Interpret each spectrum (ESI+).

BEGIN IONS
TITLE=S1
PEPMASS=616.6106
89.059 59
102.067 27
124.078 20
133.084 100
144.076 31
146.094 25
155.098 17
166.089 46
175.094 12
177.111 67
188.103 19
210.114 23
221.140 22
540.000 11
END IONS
Fragments with one fitting formula: 89.059 C4H9O2+. Possible markers: 89.059 (polyethylene glycol unit). Formula: undetermined. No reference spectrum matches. It comes off at 4.7 min.

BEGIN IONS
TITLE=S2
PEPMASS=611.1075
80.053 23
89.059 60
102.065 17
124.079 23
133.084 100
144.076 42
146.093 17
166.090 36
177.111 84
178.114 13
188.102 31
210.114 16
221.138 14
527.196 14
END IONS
Fragments with one fitting formula: 89.059 C4H9O2+. Possible markers: 89.059 (polyethylene glycol unit). Formula: undetermined. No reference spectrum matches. It comes off at 4.7 min.

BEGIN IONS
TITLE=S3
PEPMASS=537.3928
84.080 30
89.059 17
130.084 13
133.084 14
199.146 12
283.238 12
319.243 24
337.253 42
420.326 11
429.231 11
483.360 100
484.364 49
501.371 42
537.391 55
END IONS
Fragments with one fitting formula: 89.059 C4H9O2+, 84.080 C5H10N+. Possible markers: 89.059 (polyethylene glycol unit), 84.080 (lysine or pipecolate immonium). Formula: undetermined. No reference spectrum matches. It comes off at 4.4 min.

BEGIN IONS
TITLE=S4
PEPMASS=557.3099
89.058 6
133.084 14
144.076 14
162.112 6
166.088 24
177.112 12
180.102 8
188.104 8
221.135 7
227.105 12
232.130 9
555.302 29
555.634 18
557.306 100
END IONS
Fragments with one fitting formula: 89.058 C4H9O2+. Possible markers: 89.058 (polyethylene glycol unit). Formula: undetermined. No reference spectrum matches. It comes off at 4.4 min.

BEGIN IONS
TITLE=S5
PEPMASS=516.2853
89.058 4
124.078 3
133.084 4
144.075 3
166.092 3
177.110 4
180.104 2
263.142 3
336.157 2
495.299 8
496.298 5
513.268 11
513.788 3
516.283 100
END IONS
Fragments with one fitting formula: 144.075 C5H10N3O2+, 89.058 C4H9O2+. Possible markers: 89.058 (polyethylene glycol unit). Formula: undetermined. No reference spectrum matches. It comes off at 3.9 min.

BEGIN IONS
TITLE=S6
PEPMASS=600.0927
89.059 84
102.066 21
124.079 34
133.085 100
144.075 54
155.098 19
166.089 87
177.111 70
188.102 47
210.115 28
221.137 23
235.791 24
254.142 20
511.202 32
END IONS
Fragments with one fitting formula: 144.075 C5H10N3O2+, 89.059 C4H9O2+. Possible markers: 89.059 (polyethylene glycol unit). Formula: undetermined. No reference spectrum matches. It comes off at 4.7 min.

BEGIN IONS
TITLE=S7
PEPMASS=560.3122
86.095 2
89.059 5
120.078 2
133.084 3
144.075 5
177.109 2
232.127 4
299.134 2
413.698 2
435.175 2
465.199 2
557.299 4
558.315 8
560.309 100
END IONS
Fragments with one fitting formula: 89.059 C4H9O2+, 86.095 C5H12N+. Possible markers: 89.059 (polyethylene glycol unit), 86.095 (leucine or isoleucine immonium). Formula: undetermined. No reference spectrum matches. It comes off at 4.0 min.

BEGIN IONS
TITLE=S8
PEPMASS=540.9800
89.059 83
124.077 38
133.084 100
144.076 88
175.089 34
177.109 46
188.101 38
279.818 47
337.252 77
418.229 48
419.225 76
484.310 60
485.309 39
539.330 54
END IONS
Fragments with one fitting formula: 89.059 C4H9O2+. Possible markers: 89.059 (polyethylene glycol unit). Formula: undetermined. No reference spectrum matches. It comes off at 4.4 min.

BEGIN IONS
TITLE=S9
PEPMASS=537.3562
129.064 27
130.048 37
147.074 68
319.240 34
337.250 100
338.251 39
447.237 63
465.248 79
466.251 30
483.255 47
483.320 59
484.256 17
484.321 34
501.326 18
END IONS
Composition C29H49N2O7+; not identified further. It comes off at 4.6 min.

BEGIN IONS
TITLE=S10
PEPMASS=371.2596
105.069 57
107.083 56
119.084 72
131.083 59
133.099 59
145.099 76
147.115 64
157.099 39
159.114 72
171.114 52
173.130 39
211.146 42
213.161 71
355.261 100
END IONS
Composition C24H35O3+; not identified further. It comes off at 4.6 min.
Assigned peaks: m/z 213.161 C16H21+; m/z 211.146 C16H19+; m/z 173.130 C13H17+; m/z 147.115 C11H15+; m/z 145.099 C11H13+; m/z 133.099 C10H13+; m/z 131.083 C10H11+; m/z 119.084 C9H11+; m/z 105.069 C8H9+

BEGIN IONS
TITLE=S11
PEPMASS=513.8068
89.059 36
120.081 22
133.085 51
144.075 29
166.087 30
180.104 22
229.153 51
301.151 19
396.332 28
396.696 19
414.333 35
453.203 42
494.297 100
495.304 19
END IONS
Fragments with one fitting formula: 120.081 C8H10N+, 89.059 C4H9O2+. Possible markers: 120.081 (phenylalanine immonium), 89.059 (polyethylene glycol unit). Formula: undetermined. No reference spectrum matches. It comes off at 4.0 min.

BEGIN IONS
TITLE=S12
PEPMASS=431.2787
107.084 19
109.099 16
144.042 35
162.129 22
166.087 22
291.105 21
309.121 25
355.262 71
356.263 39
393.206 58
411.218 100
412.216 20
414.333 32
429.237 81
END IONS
Tentative composition C24H40NaO5+. It comes off at 4.6 min.

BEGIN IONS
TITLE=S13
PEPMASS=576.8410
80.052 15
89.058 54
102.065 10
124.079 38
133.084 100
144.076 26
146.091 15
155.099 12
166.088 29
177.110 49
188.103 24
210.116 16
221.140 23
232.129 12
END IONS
Fragments with one fitting formula: 102.065 C3H8N3O+, 89.058 C4H9O2+. Possible markers: 89.058 (polyethylene glycol unit). Formula: undetermined. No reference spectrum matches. It comes off at 4.7 min.

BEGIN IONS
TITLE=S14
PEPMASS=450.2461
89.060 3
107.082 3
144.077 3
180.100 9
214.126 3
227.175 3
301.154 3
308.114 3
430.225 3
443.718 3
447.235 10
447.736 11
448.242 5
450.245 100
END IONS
Fragments with one fitting formula: 89.060 C4H9O2+. Possible markers: 89.060 (polyethylene glycol unit). Formula: undetermined. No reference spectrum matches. It comes off at 3.8 min.

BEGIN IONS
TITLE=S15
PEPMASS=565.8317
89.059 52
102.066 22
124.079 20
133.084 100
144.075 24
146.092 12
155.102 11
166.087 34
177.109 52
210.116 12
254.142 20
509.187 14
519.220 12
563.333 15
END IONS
Fragments with one fitting formula: 144.075 C5H10N3O2+, 89.059 C4H9O2+. Possible markers: 89.059 (polyethylene glycol unit). Formula: undetermined. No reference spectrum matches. It comes off at 4.6 min.

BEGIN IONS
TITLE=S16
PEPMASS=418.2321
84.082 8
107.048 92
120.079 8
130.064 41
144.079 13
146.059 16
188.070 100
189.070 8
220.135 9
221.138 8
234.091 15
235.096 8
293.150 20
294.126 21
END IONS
Fragments with one fitting formula: 144.079 C10H10N+, 130.064 C9H8N+, 120.079 C8H10N+. Possible markers: 130.064 (indole methylene). Formula: undetermined. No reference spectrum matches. It comes off at 3.8 min.

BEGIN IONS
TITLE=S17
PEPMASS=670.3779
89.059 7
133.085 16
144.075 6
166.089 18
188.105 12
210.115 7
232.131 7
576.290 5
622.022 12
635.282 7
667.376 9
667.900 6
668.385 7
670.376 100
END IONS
Fragments with one fitting formula: 89.059 C4H9O2+. Possible markers: 89.059 (polyethylene glycol unit). Formula: undetermined. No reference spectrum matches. It comes off at 4.2 min.

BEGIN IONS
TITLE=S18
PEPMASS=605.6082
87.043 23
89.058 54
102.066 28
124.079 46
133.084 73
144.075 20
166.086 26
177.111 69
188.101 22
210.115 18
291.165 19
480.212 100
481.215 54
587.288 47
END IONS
Fragments with one fitting formula: 89.058 C4H9O2+, 87.043 C4H7O2+. Possible markers: 89.058 (polyethylene glycol unit). Formula: undetermined. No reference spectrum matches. It comes off at 4.7 min.

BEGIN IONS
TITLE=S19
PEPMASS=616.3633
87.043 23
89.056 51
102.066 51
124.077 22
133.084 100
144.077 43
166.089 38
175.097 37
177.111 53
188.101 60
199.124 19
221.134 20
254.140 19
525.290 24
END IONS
Losses from the precursor: C3H9NO2 to 525.290. Fragments with one fitting formula: 87.043 C4H7O2+. Formula: undetermined. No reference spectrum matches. It comes off at 4.5 min.

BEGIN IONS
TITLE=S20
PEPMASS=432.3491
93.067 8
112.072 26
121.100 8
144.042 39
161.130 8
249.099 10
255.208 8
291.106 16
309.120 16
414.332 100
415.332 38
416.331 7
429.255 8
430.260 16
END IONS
Composition C27H46NO3+; not identified further. Some main peaks are unassigned, so the spectrum may be mixed. It comes off at 4.5 min.

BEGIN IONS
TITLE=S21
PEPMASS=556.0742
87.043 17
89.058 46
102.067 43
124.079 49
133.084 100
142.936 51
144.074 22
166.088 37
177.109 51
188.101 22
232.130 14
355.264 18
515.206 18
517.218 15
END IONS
Fragments with one fitting formula: 144.074 C5H10N3O2+, 89.058 C4H9O2+, 87.043 C4H7O2+. Possible markers: 89.058 (polyethylene glycol unit). Formula: undetermined. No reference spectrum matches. It comes off at 4.6 min.

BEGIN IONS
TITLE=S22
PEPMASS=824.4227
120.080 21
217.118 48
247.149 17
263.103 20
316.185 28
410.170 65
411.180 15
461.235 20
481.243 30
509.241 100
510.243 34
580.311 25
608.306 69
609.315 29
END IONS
Fragments with one fitting formula: 120.080 C8H10N+. Possible markers: 120.080 (phenylalanine immonium). Formula: undetermined. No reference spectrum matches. It comes off at 3.9 min.

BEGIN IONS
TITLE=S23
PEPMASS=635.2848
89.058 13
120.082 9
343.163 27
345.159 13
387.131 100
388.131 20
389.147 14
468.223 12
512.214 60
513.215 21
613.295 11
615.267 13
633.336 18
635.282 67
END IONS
Fragments with one fitting formula: 89.058 C4H9O2+. Formula: undetermined. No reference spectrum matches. It comes off at 4.1 min.

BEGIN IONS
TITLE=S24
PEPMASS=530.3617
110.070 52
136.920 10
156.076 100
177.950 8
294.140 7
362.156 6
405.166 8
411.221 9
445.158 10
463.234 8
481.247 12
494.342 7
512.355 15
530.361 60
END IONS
Tentative formulas, best first: C30H48N3O5+ (score 0.24, explains 30%); C26H54NNaO6P+ (score 0.09, explains 42%). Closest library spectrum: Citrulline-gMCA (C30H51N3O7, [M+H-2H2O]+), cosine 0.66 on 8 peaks; too weak to name it. It comes off at 4.2 min.

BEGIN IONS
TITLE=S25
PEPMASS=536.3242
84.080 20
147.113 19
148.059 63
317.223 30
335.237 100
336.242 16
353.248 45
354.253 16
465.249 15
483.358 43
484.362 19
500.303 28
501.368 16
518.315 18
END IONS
Tentative composition C29H46NO8+. It comes off at 4.4 min.

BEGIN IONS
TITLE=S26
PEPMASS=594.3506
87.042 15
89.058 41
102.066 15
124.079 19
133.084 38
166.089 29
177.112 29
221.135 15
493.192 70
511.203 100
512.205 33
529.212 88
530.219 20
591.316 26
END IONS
Fragments with one fitting formula: 89.058 C4H9O2+, 87.042 C4H7O2+. Possible markers: 89.058 (polyethylene glycol unit). Formula: undetermined. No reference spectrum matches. It comes off at 4.7 min.

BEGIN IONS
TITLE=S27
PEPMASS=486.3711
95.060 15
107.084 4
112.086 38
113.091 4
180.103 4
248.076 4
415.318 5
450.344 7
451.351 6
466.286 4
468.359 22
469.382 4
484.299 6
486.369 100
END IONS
C29H48N3O3+; most likely C29H47N3O3 as [M+H]+. No structure assigned. It comes off at 4.3 min.
Assigned peaks: m/z 486.369 C29H48N3O3+ precursor; m/z 451.351 C29H45N3O+•; m/z 450.344 C29H44N3O+ (loss of 2 H2O); m/z 415.318 C27H43O3+ (loss of C2H5N3); m/z 112.086 C5H10N3+; m/z 107.084 C8H11+; m/z 95.060 C5H7N2+

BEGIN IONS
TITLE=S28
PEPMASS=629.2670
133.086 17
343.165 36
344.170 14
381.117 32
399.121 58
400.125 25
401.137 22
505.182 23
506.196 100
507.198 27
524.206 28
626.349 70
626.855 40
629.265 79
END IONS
Fragments with one fitting formula: 133.086 C6H13O3+. Possible markers: 133.086 (polyethylene glycol unit). Formula: undetermined. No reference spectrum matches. It comes off at 4.1 min.

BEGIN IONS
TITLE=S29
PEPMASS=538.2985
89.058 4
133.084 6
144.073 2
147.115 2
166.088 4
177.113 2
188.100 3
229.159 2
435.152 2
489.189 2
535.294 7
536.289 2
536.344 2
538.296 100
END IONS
Fragments with one fitting formula: 147.115 C11H15+, 89.058 C4H9O2+. Possible markers: 89.058 (polyethylene glycol unit). Formula: undetermined. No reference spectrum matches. It comes off at 4.0 min.

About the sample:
Species: Homo sapiens
Acquired on: maXis
Preparation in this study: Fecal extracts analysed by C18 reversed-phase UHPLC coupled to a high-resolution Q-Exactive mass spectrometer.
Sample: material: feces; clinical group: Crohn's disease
Data set: IBD Severity Part 2 Human Samples
Tags: Human, IBD, Fecal, Serum
